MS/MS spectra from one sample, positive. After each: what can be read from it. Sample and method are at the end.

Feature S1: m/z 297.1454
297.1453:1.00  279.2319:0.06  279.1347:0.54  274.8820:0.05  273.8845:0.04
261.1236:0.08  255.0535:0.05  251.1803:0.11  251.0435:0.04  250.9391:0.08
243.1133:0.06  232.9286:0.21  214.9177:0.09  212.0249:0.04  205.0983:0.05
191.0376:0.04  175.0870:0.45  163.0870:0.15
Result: C14H21N2O5+; most likely C14H20N2O5 as [M+H]+. No structure assigned. This scan alone may not settle the call. CE 20.
Peak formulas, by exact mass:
- 297.1453 C14H21N2O5+ precursor
- 279.1347 C14H19N2O4+ (loss of H2O)
- 261.1236 C14H17N2O3+ (loss of 2 H2O)
- 243.1133 C14H15N2O2+ (loss of 3 H2O)
- 205.0983 C11H13N2O2+ (loss of C3H8O3)
- 175.0870 C10H11N2O+ (loss of C4H10O4)
- 163.0870 C9H11N2O+ (loss of C5H10O4)

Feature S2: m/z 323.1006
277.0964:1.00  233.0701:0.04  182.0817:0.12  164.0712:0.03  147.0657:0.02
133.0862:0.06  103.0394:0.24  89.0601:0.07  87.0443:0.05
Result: Precursor loses CH2O2 to 277.0964, C2H8NO4P to 182.0817. By mass alone: 133.0862 C6H13O3+, 103.0394 C4H7O3+, 89.0601 C4H9O2+. No confident formula. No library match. CE 20.

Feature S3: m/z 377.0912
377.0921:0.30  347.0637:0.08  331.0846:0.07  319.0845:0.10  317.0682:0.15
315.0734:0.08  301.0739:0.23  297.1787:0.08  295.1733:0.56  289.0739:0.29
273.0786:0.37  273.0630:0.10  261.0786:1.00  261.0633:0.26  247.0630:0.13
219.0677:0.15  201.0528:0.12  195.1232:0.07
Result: No confident formula. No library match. CE 20.

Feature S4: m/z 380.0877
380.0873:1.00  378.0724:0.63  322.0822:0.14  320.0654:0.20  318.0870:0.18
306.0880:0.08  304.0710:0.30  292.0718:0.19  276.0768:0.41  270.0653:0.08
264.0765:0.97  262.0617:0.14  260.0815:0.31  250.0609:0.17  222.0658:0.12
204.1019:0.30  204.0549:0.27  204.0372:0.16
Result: C19H14N3O6+; most likely C19H13N3O6 as [M+H]+. No structure assigned. CE 20.
Peak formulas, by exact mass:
- 380.0873 C19H14N3O6+ precursor
- 322.0822 C17H12N3O4+ (loss of C2H2O2)
- 318.0870 C18H12N3O3+ (loss of CH2O3)
- 306.0880 C17H12N3O3+ (loss of C2H2O3)
- 292.0718 C16H10N3O3+ (loss of C3H4O3)
- 276.0768 C16H10N3O2+ (loss of C3H4O4)
- 264.0765 C15H10N3O2+ (loss of C4H4O4)
- 262.0617 C15H8N3O2+ (loss of C4H6O4)
- 260.0815 C16H10N3O+ (loss of C3H4O5)
- 250.0609 C14H8N3O2+ (loss of C5H6O4)
- 222.0658 C13H8N3O+ (loss of C6H6O5)

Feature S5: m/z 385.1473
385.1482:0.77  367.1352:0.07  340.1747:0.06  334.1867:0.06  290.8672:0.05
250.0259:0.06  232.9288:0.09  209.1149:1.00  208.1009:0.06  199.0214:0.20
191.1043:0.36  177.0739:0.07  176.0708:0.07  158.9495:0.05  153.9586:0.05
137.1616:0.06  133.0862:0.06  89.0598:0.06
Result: C16H26NaO9+; most likely C16H26O9 as [M+Na]+. No structure assigned. CE 20.
Peak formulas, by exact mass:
- 385.1482 C16H26NaO9+ precursor
- 209.1149 C10H18NaO3+ (loss of C6H8O6)
- 199.0214 C6H8NaO6+ (loss of C10H18O3)
- 191.1043 C10H16NaO2+ (loss of C6H10O7)
- 133.0862 C6H13O3+
- 89.0598 C4H9O2+

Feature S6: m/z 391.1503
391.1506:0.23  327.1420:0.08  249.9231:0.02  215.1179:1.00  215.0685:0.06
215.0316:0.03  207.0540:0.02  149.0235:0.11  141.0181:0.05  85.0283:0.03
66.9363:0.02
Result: Precursor loses C6H8O6 to 215.1179. Ranked ion formulas (unconfirmed): C15H29NaO8P+ (score 0.12, explains 63%). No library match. CE 20.

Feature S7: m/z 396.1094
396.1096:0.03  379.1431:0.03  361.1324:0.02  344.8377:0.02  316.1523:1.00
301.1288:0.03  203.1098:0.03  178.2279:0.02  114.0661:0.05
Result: Precursor loses SO3 to 316.1523. By mass alone: 114.0661 C4H8N3O+. No confident formula. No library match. CE 20.

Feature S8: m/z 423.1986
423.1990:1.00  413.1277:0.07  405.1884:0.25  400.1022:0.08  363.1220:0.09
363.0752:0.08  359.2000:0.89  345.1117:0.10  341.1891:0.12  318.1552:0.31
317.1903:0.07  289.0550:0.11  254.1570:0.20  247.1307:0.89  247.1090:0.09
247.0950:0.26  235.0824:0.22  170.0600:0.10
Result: C18H35N2O5S2+; most likely C18H34N2O5S2 as [M+H]+. No structure assigned. Likely class: Carboxylic acids and derivatives. This scan alone may not settle the call. CE 20.
Peak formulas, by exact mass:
- 423.1990 C18H35N2O5S2+ precursor
- 405.1884 C18H33N2O4S2+ (loss of H2O)
- 359.2000 C17H31N2O4S+ (loss of CH4OS)
- 341.1891 C17H29N2O3S+ (loss of CH6O2S)
- 318.1552 C15H28NO2S2+ (loss of C3H7NO3)
- 317.1903 C15H29N2O3S+ (loss of C3H6O2S)
- 254.1570 C14H24NOS+ (loss of C4H11NO4S)
- 247.1307 C11H23N2S2+ (loss of C7H12O5)
- 235.0824 C10H19O2S2+ (loss of C8H16N2O3)
- 170.0600 C11H8NO+

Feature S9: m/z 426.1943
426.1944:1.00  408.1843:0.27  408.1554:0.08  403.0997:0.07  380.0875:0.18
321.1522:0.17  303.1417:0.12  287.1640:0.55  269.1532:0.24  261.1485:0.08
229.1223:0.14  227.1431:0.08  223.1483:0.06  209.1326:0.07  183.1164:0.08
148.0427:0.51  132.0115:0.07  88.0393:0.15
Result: Precursor loses H2O to 408.1843. By mass alone: 88.0393 C3H6NO2+. No confident formula. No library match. CE 20.

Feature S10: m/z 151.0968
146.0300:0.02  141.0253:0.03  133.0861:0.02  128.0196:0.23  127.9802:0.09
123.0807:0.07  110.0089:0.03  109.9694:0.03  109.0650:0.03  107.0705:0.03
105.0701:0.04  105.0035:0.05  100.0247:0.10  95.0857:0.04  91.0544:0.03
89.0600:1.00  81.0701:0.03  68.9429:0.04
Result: [M+H]+ of C6H14O4, probably Triethylene glycol, OCCOCCOCCO. Likely class: Organooxygen compounds. CE 20.
Peak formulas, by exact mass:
- 89.0600 C4H9O2+ from *CCOCCO
Candidates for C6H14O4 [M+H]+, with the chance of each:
- 80% Triethylene glycol, OCCOCCOCCO
- 20% not listed

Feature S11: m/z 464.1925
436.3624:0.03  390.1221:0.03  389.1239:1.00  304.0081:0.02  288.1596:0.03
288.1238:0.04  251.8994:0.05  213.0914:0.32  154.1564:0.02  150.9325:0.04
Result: Ranked ion formulas (unconfirmed): C23H30NO9+ (score 0.58, explains 65%). Assuming C23H30NO9+: fragments: 389.1239 C20H21O8+, 288.1238 C16H18NO4+, 213.0914 C14H13O2+. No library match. CE 20.

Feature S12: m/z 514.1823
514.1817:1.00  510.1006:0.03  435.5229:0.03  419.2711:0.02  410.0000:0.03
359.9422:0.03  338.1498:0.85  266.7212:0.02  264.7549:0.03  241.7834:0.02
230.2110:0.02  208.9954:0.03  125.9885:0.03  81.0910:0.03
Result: Precursor loses C6H8O6 to 338.1498. Ranked ion formulas (unconfirmed): C25H28N3O9+ (score 0.12, explains 37%). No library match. CE 20.

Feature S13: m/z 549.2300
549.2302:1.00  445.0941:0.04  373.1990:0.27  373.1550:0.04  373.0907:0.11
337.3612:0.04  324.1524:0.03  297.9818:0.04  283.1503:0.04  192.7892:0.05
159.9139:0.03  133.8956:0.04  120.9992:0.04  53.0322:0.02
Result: Best ion formula, uncertain: C26H38NaO11+. This scan alone may not settle the call. CE 20.
Peak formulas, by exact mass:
- 549.2302 C26H38NaO11+ precursor
- 373.1990 C20H30NaO5+ (loss of C6H8O6)
- 373.0907 C17H18NaO8+ (loss of C9H20O3)

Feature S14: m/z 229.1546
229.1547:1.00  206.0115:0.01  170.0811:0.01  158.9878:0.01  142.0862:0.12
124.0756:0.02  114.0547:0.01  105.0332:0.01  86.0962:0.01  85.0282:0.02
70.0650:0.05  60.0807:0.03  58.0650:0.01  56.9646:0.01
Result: [M]+ of C11H21N2O3; best candidate, uncertain: Tmap, CC(C(=O)N1CCCC1C(=O)[O-])[N+](C)(C)C. CE 25.
Peak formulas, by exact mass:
- 229.1547 C11H21N2O3+ precursor
- 170.0811 C8H12NO3+ (loss of C3H9N)
- 142.0862 C7H12NO2+ (loss of C4H9NO)
- 124.0756 C7H10NO+ (loss of C4H11NO2)
- 114.0547 C5H8NO2+ (loss of C6H13NO)
- 105.0332 C7H5O+ (loss of C4H16N2O2)
- 86.0962 C5H12N+ (loss of C6H9NO3)
- 85.0282 C4H5O2+ (loss of C7H16N2O)
- 70.0650 C4H8N+ (loss of C7H13NO3)
- 60.0807 C3H10N+ (loss of C8H11NO3)
- 58.0650 C3H8N+ (loss of C8H13NO3)
Candidates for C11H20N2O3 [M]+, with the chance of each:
- 69% Tmap, CC(C(=O)N1CCCC1C(=O)[O-])[N+](C)(C)C
- 31% not listed

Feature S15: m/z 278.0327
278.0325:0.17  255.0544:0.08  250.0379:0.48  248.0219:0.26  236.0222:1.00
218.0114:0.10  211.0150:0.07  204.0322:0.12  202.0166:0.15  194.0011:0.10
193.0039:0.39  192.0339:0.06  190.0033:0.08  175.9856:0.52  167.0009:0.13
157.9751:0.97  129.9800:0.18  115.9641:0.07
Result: Precursor loses CO to 250.0379, CH2O to 248.0219, C2H2O to 236.0222, C2H2O3 to 204.0322. Ranked ion formulas (unconfirmed): C12H9ClN3O3+ (score 0.28, explains 85%). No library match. CE 25.

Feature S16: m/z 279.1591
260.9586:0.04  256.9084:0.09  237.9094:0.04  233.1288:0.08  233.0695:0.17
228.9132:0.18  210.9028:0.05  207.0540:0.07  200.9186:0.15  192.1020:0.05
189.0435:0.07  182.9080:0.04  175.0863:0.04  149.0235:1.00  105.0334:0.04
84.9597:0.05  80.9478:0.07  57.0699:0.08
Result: C16H23O4+; most likely C16H22O4 as [M+H]+. No structure assigned. Likely class: Benzene and substituted derivatives. CE 25.
Peak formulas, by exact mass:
- 149.0235 C8H5O3+ (loss of C8H18O)
- 105.0334 C7H5O+ (loss of C9H18O3)
- 57.0699 C4H9+
Candidates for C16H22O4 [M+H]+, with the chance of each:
- 24% Dibutyl phthalate, CCCCOC(=O)c1ccccc1C(=O)OCCCC
- 12% O=C1CCC2(CC1)OOC1(O2)C2CC3CC(C2)CC1C3
- 5% Diisobutyl phthalate, CC(C)COC(=O)c1ccccc1C(=O)OCC(C)C
- 59% not listed

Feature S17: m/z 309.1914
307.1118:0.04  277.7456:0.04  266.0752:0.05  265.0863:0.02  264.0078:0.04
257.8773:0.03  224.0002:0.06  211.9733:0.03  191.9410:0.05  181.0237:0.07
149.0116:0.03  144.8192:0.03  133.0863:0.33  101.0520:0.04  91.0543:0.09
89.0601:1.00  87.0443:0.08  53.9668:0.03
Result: [M+H-H2O]+ of C14H30O8; a weak lead is heptaethylene glycol, OCCOCCOCCOCCOCCOCCOCCO or something close to it. Another ion of the same compound would help confirm this. CE 25.
Peak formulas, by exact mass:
- 133.0863 C6H13O3+ (loss of C8H16O4)
- 91.0543 C7H7+
- 89.0601 C4H9O2+
- 87.0443 C4H7O2+

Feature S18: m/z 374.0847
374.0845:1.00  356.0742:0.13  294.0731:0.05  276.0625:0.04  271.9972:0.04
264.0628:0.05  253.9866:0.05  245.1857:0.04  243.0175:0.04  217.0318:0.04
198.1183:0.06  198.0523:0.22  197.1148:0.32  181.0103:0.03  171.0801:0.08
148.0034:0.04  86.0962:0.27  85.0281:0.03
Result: Precursor loses H2O to 356.0742, C6H8O6 to 198.0523. By mass alone: 86.0962 C5H12N+, 85.0281 C4H5O2+. No confident formula. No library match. CE 25.

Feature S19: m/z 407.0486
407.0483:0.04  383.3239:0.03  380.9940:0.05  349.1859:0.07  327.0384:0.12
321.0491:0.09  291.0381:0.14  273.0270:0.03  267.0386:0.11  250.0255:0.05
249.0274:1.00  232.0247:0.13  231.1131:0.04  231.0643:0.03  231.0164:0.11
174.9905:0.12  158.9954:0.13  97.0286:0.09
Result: Precursor loses C6H8O6 to 231.0164. By mass alone: 97.0286 C5H5O2+. Ranked ion formulas (unconfirmed): C14H16ClN2O10+ (score 0.18, explains 74%). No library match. CE 25.

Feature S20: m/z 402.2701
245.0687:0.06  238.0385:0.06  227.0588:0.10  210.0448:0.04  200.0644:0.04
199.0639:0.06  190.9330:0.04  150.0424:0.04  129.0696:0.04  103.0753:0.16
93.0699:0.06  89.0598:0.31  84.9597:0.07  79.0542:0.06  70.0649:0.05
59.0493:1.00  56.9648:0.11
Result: [M+NH4]+ of C17H36O9, probably COCCOCCOCCOCCOCCOCCOCCOCCO. CE 60.
Peak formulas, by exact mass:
- 129.0696 C10H9+
- 103.0753 C5H11O2+ from *CCOCCOC
- 93.0699 C7H9+
- 89.0598 C4H9O2+
- 79.0542 C6H7+
- 59.0493 C3H7O+
Candidates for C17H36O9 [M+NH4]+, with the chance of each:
- 72% COCCOCCOCCOCCOCCOCCOCCOCCO
- 28% not listed

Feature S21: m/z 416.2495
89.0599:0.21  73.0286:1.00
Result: C17H38NO10+; most likely C17H34O10 as [M+NH4]+. No structure assigned. Likely class: Carboxylic acids and derivatives. CE 60.
Peak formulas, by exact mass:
- 89.0599 C4H9O2+
- 73.0286 C3H5O2+
Candidates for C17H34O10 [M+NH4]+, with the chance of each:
- 15% O=COCCOCCOCCOCCOCCOCCOCCOCCO (in silico)
- 8% O=C(O)CCOCCOCCOCCOCCOCCOCCOCCO
- 77% not listed

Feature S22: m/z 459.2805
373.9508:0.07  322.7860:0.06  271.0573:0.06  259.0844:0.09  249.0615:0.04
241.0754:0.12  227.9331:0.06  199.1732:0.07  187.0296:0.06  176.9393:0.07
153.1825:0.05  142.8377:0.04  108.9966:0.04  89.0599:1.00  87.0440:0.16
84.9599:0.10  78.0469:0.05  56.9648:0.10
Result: [M+H]+ of C20H42O11, probably decaethylene glycol, OCCOCCOCCOCCOCCOCCOCCOCCOCCOCCO. Likely class: Organooxygen compounds. CE 60.
Peak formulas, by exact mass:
- 249.0615 C9H13O8+
- 89.0599 C4H9O2+ from *CCOCCO
- 87.0440 C4H7O2+
Candidates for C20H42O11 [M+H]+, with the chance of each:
- 83% decaethylene glycol, OCCOCCOCCOCCOCCOCCOCCOCCOCCOCCO
- 17% not listed

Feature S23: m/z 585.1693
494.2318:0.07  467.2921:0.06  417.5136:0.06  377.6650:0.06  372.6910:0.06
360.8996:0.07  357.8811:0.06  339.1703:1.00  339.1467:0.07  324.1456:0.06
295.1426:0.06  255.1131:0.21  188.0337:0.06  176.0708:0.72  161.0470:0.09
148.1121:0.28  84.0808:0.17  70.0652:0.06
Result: By mass alone: 148.1121 C10H14N+, 84.0808 C5H10N+, 70.0652 C4H8N+. Ranked ion formulas (unconfirmed): C26H30N2NaO12+ (score 0.16, explains 65%); C32H29N2O7S+ (score 0.08, explains 65%). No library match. CE 60.

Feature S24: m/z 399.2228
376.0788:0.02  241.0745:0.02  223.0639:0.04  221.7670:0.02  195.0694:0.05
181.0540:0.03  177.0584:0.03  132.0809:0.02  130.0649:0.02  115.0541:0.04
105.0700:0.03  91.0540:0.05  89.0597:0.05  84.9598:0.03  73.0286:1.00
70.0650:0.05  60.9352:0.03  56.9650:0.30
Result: C17H35O10+; most likely C17H34O10 as [M+H]+. No structure assigned. This scan alone may not settle the call. CE 80.
Peak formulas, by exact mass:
- 115.0541 C9H7+
- 91.0540 C7H7+
- 89.0597 C4H9O2+
- 73.0286 C3H5O2+
Candidates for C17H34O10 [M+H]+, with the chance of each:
- 13% O=COCCOCCOCCOCCOCCOCCOCCOCCO (in silico)
- 12% O=C(O)CCOCCOCCOCCOCCOCCOCCOCCO
- 75% not listed

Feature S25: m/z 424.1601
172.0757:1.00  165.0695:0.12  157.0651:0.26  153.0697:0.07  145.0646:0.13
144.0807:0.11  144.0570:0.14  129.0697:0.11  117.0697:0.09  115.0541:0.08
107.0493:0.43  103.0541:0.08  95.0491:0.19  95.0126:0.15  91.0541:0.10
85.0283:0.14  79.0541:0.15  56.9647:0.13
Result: C20H26NO9+; most likely C20H25NO9 as [M+H]+. No structure assigned. This scan alone may not settle the call. CE 80.
Peak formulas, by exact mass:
- 172.0757 C11H10NO+
- 165.0695 C13H9+
- 157.0651 C11H9O+
- 153.0697 C12H9+
- 145.0646 C10H9O+
- 144.0807 C10H10N+
- 144.0570 C10H8O+•
- 129.0697 C10H9+
- 117.0697 C9H9+
- 115.0541 C9H7+
- 107.0493 C7H7O+
- 103.0541 C8H7+
- 95.0491 C6H7O+
- 95.0126 C5H3O2+
- 91.0541 C7H7+
- 85.0283 C4H5O2+
- 79.0541 C6H7+

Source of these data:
Species named by the depositors: Homo sapiens
Data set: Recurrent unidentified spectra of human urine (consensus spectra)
